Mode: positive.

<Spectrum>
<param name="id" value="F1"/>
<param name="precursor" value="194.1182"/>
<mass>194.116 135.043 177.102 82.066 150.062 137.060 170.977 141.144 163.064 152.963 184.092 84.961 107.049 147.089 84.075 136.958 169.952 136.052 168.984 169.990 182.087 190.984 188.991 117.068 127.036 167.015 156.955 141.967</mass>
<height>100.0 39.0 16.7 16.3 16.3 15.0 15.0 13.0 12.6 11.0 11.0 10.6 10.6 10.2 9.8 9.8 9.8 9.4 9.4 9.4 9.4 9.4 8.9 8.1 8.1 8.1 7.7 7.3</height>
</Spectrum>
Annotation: C11H16NO2+; most likely C11H15NO2 as [M+H]+. No structure assigned. Observed at 180 s.

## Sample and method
MS platform: maXis 4G
Run type: blank
Project: AMG Bloom Attack
